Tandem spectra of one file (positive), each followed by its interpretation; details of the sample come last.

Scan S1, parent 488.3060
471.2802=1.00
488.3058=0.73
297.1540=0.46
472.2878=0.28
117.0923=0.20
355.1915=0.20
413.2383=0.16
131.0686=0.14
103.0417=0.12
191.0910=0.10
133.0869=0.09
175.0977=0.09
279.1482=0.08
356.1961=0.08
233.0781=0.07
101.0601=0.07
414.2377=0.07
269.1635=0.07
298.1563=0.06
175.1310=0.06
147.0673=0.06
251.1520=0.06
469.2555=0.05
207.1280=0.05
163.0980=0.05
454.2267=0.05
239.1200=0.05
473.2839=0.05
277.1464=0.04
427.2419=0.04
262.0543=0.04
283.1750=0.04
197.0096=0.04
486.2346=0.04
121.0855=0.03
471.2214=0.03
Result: Losses from the precursor: NH3 to 471.2802. tR 200 s.

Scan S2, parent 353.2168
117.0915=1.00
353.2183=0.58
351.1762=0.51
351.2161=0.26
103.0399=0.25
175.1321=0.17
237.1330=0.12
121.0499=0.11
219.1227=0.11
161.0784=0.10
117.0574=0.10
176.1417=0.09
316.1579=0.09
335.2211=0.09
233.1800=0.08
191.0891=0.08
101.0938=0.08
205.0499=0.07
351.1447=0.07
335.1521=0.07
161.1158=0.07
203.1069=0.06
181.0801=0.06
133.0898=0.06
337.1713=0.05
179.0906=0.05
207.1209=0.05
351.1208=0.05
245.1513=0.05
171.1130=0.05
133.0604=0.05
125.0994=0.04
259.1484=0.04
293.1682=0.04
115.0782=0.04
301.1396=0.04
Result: Best ion formula, uncertain: C16H33O8+. This ion alone may not settle the call. tR 199 s.
Assigned peaks: 103.0399 = C4H7O3+; 117.0915 = C6H13O2+; 121.0499 = C4H9O4+; 175.1321 = C9H19O3+; 179.0906 = C7H15O5+; 207.1209 = C9H19O5+; 219.1227 = C10H19O5+; 237.1330 = C10H21O6+; 353.2183 = C16H33O8+ (precursor)

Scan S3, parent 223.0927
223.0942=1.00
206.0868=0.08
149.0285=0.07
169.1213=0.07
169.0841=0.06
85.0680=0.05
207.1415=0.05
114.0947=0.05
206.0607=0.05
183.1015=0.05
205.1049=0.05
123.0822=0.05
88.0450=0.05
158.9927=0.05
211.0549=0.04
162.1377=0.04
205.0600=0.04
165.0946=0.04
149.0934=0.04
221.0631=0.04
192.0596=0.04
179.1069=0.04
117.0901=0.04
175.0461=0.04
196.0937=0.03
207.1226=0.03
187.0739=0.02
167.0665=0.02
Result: Best ion formula, uncertain: C10H16NaO4+. This scan alone may not settle the call. tR 87 s.

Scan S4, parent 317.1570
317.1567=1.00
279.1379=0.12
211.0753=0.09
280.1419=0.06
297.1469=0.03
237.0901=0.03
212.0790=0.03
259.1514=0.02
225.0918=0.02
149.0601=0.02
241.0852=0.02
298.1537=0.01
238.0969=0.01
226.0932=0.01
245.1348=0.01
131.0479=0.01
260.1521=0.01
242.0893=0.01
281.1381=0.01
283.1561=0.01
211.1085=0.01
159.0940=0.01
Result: Reads as metal adduct ion. tR 170 s.

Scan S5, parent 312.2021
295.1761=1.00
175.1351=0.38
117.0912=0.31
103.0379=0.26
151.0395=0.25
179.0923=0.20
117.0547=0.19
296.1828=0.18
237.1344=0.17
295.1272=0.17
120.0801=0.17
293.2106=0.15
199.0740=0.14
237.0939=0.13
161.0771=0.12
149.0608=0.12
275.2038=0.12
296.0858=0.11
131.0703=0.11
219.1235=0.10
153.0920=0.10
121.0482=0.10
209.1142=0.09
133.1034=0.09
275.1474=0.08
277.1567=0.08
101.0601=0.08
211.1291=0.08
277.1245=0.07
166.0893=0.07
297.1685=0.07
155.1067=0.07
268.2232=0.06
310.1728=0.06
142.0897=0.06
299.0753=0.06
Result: Composition C13H30NO7+; not identified further. This scan alone may not settle the call. tR 173 s.
Assigned peaks: 101.0601 = C5H9O2+; 103.0379 = C4H7O3+; 117.0547 = C5H9O3+; 117.0912 = C6H13O2+; 121.0482 = C4H9O4+; 131.0703 = C6H11O3+; 151.0395 = C8H7O3+; 153.0920 = C9H13O2+; 155.1067 = C9H15O2+; 175.1351 = C12H17N+•; 179.0923 = C7H15O5+; 219.1235 = C10H19O5+ (loss of C3H11NO2); 237.1344 = C10H21O6+ (loss of C3H9NO); 295.1761 = C13H27O7+ (loss of NH3)

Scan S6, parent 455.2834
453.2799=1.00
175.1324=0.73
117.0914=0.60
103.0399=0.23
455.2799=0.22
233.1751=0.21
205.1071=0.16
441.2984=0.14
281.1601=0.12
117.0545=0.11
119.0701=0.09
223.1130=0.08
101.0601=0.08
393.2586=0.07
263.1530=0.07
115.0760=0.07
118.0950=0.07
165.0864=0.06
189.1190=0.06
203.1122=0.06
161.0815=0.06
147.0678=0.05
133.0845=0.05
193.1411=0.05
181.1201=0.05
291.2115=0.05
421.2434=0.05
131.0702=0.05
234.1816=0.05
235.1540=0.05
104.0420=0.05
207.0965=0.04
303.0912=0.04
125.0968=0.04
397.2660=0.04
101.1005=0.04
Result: C21H43O10+; most likely C21H42O10 as [M+H]+. No structure assigned. tR 227 s.
Assigned peaks: 101.0601 = C5H9O2+; 103.0399 = C4H7O3+; 115.0760 = C6H11O2+; 117.0545 = C5H9O3+; 117.0914 = C6H13O2+; 119.0701 = C5H11O3+; 125.0968 = C8H13O+; 131.0702 = C6H11O3+; 161.0815 = C7H13O4+; 175.1324 = C9H19O3+; 205.1071 = C9H17O5+; 223.1130 = C16H15O+; 233.1751 = C12H25O4+; 235.1540 = C11H23O5+; 281.1601 = C12H25O7+; 421.2434 = C20H37O9+ (loss of CH6O); 455.2799 = C21H43O10+ (precursor)

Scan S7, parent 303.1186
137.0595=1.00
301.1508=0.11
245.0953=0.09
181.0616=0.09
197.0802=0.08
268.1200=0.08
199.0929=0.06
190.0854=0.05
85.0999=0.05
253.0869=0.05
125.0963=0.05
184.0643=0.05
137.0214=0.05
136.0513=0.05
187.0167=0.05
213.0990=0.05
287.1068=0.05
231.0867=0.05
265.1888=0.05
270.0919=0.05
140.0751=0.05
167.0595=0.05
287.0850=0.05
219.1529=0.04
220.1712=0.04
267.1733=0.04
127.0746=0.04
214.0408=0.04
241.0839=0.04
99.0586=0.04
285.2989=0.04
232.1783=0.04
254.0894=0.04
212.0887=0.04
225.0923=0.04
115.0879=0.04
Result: Best ion formula, uncertain: C15H20NaO5+. This scan alone may not settle the call. tR 123 s.
Assigned peaks: 85.0999 = C6H13+; 125.0963 = C8H13O+; 127.0746 = C7H11O2+; 137.0214 = C5H6NaO3+; 137.0595 = C8H9O2+; 181.0616 = C11H10NaO+; 197.0802 = C10H13O4+; 199.0929 = C8H16NaO4+

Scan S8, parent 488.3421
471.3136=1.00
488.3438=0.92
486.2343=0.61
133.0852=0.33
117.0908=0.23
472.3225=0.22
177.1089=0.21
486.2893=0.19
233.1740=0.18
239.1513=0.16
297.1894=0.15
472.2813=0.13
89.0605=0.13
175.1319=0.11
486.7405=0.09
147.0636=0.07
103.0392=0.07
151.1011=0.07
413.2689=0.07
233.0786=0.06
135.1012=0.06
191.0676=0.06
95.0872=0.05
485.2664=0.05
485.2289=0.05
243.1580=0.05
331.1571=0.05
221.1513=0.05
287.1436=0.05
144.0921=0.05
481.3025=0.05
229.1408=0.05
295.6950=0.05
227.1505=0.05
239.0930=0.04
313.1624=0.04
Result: Losses from the precursor: NH3 to 471.3136. Fragments with one fitting formula: 135.1012 C6H15O3+, 103.0392 C4H7O3+, 89.0605 C4H9O2+. tR 213 s.

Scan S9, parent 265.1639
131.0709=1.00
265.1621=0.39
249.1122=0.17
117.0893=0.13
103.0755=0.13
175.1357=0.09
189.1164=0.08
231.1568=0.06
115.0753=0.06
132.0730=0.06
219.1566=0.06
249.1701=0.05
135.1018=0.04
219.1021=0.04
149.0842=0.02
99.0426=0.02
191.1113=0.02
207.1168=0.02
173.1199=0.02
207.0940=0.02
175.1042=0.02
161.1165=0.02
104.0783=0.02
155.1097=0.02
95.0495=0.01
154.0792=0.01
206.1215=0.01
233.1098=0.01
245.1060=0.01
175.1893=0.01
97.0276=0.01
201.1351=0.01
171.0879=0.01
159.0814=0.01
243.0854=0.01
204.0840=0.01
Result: C12H25O6+; most likely C12H24O6 as [M+H]+. No structure assigned. This scan alone may not settle the call. tR 174 s.
Candidates for C12H24O6 [M+H]+, with the chance of each: 18-Crown-6, C1COCCOCCOCCOCCOCCO1, p=34%; 2-[2-(2-hydroxypropoxy)propoxy]propyl 2-hydroxypropanoate, CC(O)COC(C)COC(C)COC(=O)C(C)O, p=3%; not listed, p=63%
Assigned peaks: 103.0755 = C5H11O2+; 115.0753 = C6H11O2+; 131.0709 = C6H11O3+; 135.1018 = C6H15O3+; 265.1621 = C12H25O6+ (precursor)

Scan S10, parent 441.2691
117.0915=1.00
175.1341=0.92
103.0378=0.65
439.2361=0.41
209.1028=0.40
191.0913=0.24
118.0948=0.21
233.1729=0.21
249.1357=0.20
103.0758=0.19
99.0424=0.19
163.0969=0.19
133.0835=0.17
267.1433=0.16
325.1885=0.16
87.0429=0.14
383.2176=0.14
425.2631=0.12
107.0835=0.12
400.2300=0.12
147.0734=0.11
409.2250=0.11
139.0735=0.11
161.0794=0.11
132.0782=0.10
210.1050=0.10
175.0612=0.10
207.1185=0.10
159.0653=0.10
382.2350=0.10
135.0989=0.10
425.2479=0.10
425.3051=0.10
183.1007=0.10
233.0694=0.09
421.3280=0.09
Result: Best ion formula, uncertain: C20H41O10+. tR 211 s.
Assigned peaks: 87.0429 = C4H7O2+; 103.0378 = C4H7O3+; 103.0758 = C5H11O2+; 117.0915 = C6H13O2+; 159.0653 = C7H11O4+; 163.0969 = C7H15O4+; 175.0612 = C7H11O5+; 183.1007 = C10H15O3+; 191.0913 = C8H15O5+; 209.1028 = C8H17O6+; 233.1729 = C12H25O4+; 267.1433 = C11H23O7+

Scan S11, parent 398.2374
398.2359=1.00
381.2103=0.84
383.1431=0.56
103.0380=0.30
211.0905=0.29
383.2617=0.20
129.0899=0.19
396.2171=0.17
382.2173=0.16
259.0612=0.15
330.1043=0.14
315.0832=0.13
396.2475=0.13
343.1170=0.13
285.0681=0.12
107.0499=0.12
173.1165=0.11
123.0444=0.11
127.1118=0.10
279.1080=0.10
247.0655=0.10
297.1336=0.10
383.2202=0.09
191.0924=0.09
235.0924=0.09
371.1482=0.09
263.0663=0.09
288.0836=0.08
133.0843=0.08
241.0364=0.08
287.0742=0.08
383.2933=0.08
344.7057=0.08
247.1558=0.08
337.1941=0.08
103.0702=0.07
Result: Losses from the precursor: NH3 to 381.2103. Fragments with one fitting formula: 107.0499 C7H7O+, 103.0380 C4H7O3+. tR 196 s.

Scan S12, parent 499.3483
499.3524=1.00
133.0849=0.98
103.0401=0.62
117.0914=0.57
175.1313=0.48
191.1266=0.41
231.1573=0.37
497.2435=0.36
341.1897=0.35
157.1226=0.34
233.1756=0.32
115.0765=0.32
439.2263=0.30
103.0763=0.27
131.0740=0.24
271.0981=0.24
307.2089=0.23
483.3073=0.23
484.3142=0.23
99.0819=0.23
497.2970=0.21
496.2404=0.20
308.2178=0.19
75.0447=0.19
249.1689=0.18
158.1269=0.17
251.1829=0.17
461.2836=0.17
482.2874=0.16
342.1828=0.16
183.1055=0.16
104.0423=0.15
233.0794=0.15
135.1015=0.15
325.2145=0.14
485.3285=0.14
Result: Fragments with one fitting formula: 135.1015 C6H15O3+, 115.0765 C6H11O2+, 103.0763 C5H11O2+, 75.0447 C3H7O2+. tR 242 s.

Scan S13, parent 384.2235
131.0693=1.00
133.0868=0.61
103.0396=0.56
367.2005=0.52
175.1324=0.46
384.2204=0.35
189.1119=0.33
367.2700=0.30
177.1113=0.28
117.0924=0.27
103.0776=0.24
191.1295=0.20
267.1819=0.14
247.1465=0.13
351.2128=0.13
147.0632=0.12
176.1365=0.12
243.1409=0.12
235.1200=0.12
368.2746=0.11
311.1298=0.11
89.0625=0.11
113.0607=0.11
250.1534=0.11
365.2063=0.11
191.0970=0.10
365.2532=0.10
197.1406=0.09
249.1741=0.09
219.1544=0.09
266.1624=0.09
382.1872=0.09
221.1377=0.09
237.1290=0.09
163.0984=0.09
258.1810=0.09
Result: Fragments with one fitting formula: 113.0607 C6H9O2+, 103.0396 C4H7O3+. tR 201 s.

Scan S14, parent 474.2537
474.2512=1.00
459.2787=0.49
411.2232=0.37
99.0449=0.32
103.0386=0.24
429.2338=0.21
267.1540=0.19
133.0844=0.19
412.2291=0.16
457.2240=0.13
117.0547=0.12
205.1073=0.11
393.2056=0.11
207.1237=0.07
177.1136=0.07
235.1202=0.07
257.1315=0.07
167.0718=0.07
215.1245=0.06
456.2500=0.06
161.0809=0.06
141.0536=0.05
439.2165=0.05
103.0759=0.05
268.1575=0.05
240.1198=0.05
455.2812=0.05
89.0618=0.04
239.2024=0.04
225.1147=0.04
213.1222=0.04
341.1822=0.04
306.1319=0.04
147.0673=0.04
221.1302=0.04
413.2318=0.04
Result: C19H40NO12+; most likely C19H36O12 as [M+NH4]+. No structure assigned. This scan alone may not settle the call. tR 167 s.
Assigned peaks: 99.0449 = C5H7O2+; 103.0386 = C4H7O3+; 103.0759 = C5H11O2+; 117.0547 = C5H9O3+; 141.0536 = C7H9O3+; 161.0809 = C7H13O4+; 167.0718 = C12H9N+•; 177.1136 = C11H15NO+•; 205.1073 = C9H17O5+; 207.1237 = C9H19O5+; 235.1202 = C13H17NO3+•; 341.1822 = C14H29O9+; 411.2232 = C18H35O10+ (loss of CH5NO2); 429.2338 = C18H37O11+ (loss of CH3NO); 439.2165 = C19H35O11+ (loss of H2O + NH3); 457.2240 = C19H37O12+ (loss of NH3); 474.2512 = C19H40NO12+ (precursor)

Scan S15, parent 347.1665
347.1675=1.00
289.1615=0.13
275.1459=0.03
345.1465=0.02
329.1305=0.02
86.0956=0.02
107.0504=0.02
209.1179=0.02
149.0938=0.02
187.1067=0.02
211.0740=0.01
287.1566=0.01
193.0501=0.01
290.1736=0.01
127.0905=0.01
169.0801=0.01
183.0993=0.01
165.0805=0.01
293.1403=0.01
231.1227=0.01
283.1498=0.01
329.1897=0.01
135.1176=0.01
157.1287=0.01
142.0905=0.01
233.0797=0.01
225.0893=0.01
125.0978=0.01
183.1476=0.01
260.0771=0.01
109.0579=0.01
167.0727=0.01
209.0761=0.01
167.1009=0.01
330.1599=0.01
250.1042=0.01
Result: Fragments with one fitting formula: 135.1176 C10H15+, 86.0956 C5H12N+. tR 160 s.

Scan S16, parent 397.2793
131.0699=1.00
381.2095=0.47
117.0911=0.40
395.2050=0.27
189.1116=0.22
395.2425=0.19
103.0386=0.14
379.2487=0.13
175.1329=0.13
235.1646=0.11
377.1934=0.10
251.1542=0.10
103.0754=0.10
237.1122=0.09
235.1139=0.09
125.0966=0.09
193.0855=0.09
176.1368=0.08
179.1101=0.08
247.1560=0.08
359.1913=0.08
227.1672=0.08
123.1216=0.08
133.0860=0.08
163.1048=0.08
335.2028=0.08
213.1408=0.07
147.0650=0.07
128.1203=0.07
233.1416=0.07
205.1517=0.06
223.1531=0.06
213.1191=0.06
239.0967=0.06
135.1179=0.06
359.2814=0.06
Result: Fragments with one fitting formula: 135.1179 C10H15+, 125.0966 C8H13O+, 103.0386 C4H7O3+. tR 219 s.

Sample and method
Species named by the depositors: Homo sapiens
MS platform: maXis
Study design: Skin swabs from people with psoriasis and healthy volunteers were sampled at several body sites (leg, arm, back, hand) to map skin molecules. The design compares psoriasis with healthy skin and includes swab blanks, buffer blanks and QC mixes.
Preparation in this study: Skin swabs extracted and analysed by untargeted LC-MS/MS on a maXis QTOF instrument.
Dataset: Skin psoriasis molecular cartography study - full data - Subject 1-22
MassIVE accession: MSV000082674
